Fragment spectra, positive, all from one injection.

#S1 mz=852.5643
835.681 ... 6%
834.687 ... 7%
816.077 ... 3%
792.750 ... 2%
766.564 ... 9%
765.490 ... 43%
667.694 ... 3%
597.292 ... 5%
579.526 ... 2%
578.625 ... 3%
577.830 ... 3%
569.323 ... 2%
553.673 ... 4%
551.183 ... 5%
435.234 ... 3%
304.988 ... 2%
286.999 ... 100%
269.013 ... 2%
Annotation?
Best ion formula, uncertain: C43H83NO13P+. Another ion of the same compound would help confirm this. Observed at 900 s.

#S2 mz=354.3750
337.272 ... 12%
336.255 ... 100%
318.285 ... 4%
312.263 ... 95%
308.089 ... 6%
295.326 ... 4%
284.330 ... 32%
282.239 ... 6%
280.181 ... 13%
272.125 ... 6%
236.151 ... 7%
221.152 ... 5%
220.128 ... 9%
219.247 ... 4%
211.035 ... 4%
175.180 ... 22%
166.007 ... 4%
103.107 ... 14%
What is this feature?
Best ion formula, uncertain: C23H48NO+. A better scan would help confirm this. Much of the strong signal is not assigned to this ion. Observed at 900 s.

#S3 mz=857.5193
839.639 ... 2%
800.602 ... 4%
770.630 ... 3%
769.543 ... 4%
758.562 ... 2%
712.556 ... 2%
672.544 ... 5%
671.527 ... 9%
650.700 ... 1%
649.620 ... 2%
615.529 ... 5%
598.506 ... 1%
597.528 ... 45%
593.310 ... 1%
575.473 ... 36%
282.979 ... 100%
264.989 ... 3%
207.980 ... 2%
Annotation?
Likely the lipid PI 34:2 (C43H79O13P, [M+Na]+). A better scan would help confirm this. Observed at 901 s.

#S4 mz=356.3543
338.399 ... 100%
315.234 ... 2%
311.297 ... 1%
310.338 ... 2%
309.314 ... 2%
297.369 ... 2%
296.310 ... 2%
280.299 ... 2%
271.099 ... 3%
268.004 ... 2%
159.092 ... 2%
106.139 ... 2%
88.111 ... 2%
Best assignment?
The ion is C22H46NO2+. Much of the strong signal is not assigned to this ion. Observed at 902 s.

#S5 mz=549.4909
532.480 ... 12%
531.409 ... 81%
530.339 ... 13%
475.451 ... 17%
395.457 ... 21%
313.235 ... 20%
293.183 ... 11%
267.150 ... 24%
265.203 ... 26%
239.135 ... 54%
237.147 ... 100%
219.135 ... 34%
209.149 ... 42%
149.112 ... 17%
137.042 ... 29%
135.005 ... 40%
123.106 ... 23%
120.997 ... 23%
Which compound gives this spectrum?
The ion is C35H65O4+. A better scan would help confirm this. Much of the strong signal is not assigned to this ion. Observed at 902 s.

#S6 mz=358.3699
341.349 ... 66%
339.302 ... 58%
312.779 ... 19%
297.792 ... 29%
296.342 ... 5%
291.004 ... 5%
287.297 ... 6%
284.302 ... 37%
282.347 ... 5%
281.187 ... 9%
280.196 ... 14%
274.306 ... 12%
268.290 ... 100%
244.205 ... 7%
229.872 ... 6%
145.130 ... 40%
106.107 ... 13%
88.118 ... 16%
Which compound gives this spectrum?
Best ion formula, uncertain: C22H48NO2+. Observed at 909 s.

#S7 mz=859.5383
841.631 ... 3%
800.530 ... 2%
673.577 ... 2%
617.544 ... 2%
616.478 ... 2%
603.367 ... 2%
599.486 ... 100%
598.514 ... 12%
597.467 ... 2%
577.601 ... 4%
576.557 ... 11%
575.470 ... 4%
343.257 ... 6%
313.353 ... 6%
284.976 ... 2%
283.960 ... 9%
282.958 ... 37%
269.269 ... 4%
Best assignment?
Ion C45H80O13P+, likely [M+H]+ of C45H79O13P; structure open. A better scan would help confirm this. Observed at 910 s.

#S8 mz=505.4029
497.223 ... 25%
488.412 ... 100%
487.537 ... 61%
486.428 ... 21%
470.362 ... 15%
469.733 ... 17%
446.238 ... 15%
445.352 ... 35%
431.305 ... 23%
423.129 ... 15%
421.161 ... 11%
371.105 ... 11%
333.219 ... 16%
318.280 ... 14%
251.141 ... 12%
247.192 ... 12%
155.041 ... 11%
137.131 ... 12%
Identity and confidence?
Best ion formula, uncertain: C30H53N2O4+. A better scan would help confirm this. Much of the strong signal is not assigned to this ion. Observed at 915 s.

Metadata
Organism or sample type: Homo sapiens
Mass spectrometer: LTQ Orbitrap Velos
Sample: time: 48 h; treatment: viral protein orf7b plasmid; strain: HEK293T; material: cells
Data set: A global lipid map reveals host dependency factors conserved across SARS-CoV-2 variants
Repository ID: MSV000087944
